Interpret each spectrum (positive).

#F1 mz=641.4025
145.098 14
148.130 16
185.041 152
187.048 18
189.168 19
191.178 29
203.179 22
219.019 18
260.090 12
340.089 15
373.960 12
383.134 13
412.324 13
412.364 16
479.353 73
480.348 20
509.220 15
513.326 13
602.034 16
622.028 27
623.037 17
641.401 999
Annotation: Best ion formula, uncertain: C36H58NaO8+. Observed at 5.9 min.
Peak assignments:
185.041 C6H10NaO5+
203.179 C15H23+
641.401 C36H58NaO8+ (precursor)

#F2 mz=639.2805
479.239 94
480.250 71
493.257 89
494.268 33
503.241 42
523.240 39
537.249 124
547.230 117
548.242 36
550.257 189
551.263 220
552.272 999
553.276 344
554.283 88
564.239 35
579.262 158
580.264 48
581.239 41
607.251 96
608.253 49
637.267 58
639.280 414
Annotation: Best ion formula, uncertain: C36H39N4O7+. The call may need more than this one scan. Observed at 7.6 min.
Peak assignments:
479.239 C29H35O6+
537.249 C32H33N4O4+
551.263 C33H35N4O4+ (loss of C3H4O3)
579.262 C34H35N4O5+ (loss of C2H4O2)
581.239 C33H33N4O6+ (loss of C3H6O)
607.251 C35H35N4O6+ (loss of CH4O)
639.280 C36H39N4O7+ (precursor)

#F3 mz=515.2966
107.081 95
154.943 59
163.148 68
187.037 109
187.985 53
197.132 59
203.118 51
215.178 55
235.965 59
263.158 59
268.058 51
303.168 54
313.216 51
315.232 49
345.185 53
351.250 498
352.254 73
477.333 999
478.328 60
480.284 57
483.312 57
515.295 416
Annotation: Fragments with one fitting formula: 163.148 C12H19+, 107.081 C3H11N2O2+. Observed at 7.0 min.

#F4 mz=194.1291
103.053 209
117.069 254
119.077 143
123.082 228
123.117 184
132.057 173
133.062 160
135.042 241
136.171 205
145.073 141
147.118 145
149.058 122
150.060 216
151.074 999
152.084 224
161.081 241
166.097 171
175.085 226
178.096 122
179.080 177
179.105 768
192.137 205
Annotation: Best ion formula, uncertain: C10H16N3O+. Observed at 6.4 min.

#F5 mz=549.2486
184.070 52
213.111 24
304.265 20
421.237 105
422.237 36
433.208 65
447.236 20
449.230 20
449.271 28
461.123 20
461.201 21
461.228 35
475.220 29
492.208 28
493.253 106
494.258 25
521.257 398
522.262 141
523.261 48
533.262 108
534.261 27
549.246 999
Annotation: Best ion formula, uncertain: C33H33N4O4+. Observed at 7.2 min.

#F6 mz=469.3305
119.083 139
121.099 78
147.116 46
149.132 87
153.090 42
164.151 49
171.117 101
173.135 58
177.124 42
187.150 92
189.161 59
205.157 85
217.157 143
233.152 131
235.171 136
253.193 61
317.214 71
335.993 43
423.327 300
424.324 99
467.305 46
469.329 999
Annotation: The ion is C30H45O4+. Observed at 6.5 min.

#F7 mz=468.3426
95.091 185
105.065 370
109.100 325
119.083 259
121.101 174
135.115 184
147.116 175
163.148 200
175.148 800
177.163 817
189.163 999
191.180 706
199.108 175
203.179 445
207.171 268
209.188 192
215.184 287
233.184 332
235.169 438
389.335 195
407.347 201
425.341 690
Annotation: Fragments with one fitting formula: 163.148 C12H19+, 121.101 C9H13+, 105.065 C3H9N2O2+. Observed at 6.7 min.

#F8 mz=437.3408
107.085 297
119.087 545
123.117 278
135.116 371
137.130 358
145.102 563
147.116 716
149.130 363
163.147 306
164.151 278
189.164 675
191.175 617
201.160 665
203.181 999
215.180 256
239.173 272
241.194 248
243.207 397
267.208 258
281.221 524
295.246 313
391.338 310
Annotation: Candidate ion formulas, none certain: C22H49N2O4S+ (score 0.29, explains 78%). Fragments with one fitting formula: 145.102 C11H13+, 123.117 C9H15+, 119.087 C9H11+, 107.085 C8H11+. Observed at 6.6 min.

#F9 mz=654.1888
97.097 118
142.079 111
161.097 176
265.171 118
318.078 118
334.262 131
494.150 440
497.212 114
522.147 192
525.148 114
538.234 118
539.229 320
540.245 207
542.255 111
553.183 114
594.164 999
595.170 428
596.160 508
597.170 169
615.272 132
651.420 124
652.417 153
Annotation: Losses from the precursor: C2H4O2 to 594.164, C5H7NO3 to 525.148, C5H8O4 to 522.147. Observed at 7.8 min.

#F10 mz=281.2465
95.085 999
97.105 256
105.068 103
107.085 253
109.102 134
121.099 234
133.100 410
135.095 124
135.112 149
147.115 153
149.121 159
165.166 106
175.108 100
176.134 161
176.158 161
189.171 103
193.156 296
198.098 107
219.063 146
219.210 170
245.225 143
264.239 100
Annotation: Tentatively the lipid FA 18:2 (C18H32O2, [M+H]+). Some main peaks are unassigned, so the spectrum may be mixed. Observed at 7.5 min.

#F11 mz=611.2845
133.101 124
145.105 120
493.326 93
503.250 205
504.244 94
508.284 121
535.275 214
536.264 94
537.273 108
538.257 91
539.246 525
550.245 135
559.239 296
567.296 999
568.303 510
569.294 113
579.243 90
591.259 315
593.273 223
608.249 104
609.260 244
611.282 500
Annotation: Best ion formula, uncertain: C35H39N4O6+. Observed at 7.6 min.
Peak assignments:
133.101 C10H13+
503.250 C30H35N2O5+
538.257 C34H36NO5+ (loss of CH3N3O)
567.296 C34H39N4O4+ (loss of CO2)
593.273 C35H37N4O5+ (loss of H2O)
611.282 C35H39N4O6+ (precursor)

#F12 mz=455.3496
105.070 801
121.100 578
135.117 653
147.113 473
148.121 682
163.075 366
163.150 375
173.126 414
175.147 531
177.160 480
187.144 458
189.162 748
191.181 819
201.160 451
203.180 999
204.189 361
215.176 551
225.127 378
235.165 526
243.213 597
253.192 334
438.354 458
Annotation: Likely formula C30H46O3 ([M+H]+, ion C30H47O3+). Some main peaks are unassigned, so the spectrum may be mixed. Observed at 7.1 min.

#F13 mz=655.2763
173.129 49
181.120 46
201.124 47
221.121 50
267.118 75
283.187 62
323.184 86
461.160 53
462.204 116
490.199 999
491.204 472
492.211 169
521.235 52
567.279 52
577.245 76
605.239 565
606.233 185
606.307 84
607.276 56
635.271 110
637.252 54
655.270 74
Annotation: Best ion formula, uncertain: C36H39N4O8+. Observed at 7.5 min.
Peak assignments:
173.129 C8H17N2O2+
201.124 C9H17N2O3+
492.211 C27H30N3O6+
577.245 C34H33N4O5+ (loss of C2H6O3)
605.239 C35H33N4O6+ (loss of CH6O2)
655.270 C36H39N4O8+ (precursor)

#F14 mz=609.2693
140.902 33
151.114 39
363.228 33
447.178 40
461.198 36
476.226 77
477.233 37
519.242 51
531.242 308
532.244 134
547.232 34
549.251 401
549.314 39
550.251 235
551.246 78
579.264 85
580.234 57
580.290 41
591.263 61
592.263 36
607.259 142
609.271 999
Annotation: Best ion formula, uncertain: C35H37N4O6+. Observed at 7.1 min.
Peak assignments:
519.242 C32H31N4O3+ (loss of C3H6O3)
531.242 C33H31N4O3+ (loss of C2H6O3)
547.232 C33H31N4O4+ (loss of C2H6O2)
549.251 C33H33N4O4+ (loss of C2H4O2)
579.264 C34H35N4O5+ (loss of CH2O)
591.263 C35H35N4O5+ (loss of H2O)
609.271 C35H37N4O6+ (precursor)

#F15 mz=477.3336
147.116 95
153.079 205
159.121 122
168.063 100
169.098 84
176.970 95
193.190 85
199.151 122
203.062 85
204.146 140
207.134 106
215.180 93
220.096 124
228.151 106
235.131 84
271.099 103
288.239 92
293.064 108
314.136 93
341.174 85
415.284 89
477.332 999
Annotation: The ion is C30H46NaO3+. This ion alone may not settle the call. Observed at 7.0 min.

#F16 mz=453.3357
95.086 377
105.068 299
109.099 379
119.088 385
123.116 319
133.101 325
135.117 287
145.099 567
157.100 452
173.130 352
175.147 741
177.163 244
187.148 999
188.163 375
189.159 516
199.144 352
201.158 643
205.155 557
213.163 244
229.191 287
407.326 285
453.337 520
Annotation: The ion is C30H45O3+. Some main peaks are unassigned, so the spectrum may be mixed. Observed at 6.8 min.

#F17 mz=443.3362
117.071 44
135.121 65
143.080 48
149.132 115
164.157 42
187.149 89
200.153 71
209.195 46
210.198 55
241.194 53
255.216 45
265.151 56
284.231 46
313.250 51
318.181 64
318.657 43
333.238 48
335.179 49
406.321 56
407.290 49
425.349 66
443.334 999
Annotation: Fragments with one fitting formula: 149.132 C11H17+, 117.071 C9H9+. Observed at 7.0 min.

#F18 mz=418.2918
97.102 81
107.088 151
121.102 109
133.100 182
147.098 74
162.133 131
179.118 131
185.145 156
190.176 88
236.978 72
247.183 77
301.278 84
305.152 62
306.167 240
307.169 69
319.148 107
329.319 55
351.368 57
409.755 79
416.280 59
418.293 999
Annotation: Fragments with one fitting formula: 121.102 C9H13+, 97.102 C7H13+. Observed at 7.7 min.

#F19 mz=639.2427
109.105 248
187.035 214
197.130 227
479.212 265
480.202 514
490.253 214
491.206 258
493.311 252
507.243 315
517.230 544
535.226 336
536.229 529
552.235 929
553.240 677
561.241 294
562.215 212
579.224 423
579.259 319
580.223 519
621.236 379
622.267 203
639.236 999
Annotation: Losses from the precursor: H2O to 621.236, C2H4O2 to 579.224, C3H2O3 to 553.240. Observed at 6.8 min.

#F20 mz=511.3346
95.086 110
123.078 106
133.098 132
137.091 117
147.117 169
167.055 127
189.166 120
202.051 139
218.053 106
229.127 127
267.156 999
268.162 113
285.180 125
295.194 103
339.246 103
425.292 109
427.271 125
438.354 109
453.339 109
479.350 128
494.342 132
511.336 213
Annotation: Fragments with one fitting formula: 147.117 C11H15+, 95.086 C7H11+. Observed at 6.2 min.

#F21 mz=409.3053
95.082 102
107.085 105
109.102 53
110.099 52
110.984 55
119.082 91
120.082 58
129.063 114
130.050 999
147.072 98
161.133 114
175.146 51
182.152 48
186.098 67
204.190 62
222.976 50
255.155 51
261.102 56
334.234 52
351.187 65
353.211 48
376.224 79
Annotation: Probably FA 18:2 amide of glutamine, C23H40N2O4, as [M+H]+. Observed at 6.2 min.
Peak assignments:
107.085 C8H11+
109.102 C8H13+
119.082 C4H11N2O2+
120.082 C8H10N+
130.050 C5H8NO3+
161.133 C12H17+
182.152 C11H20NO+

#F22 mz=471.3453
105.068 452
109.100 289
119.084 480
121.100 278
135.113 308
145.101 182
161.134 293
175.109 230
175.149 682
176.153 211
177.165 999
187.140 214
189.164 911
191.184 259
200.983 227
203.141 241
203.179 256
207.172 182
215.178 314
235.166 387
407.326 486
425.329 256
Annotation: Likely formula C30H46O4 ([M+H]+, ion C30H47O4+). Some main peaks are unassigned, so the spectrum may be mixed. Observed at 6.8 min.

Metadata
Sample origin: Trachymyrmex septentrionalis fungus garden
Instrument: maXis
Preparation in this study: Fungus gardens extracted with dichloromethane:methanol 2:1; UltiMate 3000 UPLC, Kinetex C18 1.7 um 50x2.1 mm column, maXis Q-TOF, ESI positive.
Extract: dichloromethane-methanol 2:1
Method: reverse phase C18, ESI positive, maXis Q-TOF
Material: fungus garden
Latitude and longitude as deposited: 34.41 N, 78.98 W
Data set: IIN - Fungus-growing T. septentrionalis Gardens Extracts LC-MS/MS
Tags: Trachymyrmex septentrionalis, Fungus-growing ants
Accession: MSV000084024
